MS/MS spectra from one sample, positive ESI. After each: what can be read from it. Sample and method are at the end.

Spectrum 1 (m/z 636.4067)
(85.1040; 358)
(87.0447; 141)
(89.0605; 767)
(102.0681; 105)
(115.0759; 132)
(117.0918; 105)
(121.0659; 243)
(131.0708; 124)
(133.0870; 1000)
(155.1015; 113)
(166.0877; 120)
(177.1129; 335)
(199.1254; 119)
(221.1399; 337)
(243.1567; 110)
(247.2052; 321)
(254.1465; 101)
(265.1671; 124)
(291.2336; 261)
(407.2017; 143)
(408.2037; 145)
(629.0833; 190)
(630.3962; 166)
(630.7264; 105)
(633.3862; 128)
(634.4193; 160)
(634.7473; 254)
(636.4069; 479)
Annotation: By mass alone: 131.0708 C6H11O3+, 117.0918 C6H13O2+, 115.0759 C6H11O2+, 89.0605 C4H9O2+, 87.0447 C4H7O2+. Possible markers: 89.0605 (polyethylene glycol unit). It comes off at 6.1 min.

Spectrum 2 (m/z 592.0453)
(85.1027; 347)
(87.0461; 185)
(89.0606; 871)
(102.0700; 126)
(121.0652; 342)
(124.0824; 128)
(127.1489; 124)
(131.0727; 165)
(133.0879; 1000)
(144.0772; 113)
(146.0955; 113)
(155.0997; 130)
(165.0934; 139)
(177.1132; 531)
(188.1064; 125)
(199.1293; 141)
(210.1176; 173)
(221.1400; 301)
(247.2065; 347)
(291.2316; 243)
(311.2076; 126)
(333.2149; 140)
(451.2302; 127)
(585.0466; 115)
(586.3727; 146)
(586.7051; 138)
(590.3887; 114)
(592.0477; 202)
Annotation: By mass alone: 146.0955 C10H12N+, 127.1489 C9H19+, 121.0652 C8H9O+. It comes off at 6.2 min.

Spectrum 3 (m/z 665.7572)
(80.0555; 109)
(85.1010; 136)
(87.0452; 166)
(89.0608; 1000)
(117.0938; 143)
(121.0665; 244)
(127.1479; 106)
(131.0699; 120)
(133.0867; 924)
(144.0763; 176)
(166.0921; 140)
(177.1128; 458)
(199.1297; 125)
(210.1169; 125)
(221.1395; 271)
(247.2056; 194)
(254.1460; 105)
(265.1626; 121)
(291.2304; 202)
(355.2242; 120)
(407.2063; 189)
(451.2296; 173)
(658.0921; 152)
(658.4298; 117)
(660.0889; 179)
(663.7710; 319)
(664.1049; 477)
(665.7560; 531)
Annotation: By mass alone: 127.1479 C9H19+, 85.1010 C6H13+. It comes off at 6.1 min.

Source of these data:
Organism or sample type: Homo sapiens
Acquired on: maXis
Study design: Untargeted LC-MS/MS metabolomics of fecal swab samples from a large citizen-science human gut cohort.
Material: feces
Extract: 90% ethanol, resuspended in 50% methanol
Dataset: AmericanGut3K dataset
Tags: Fecal
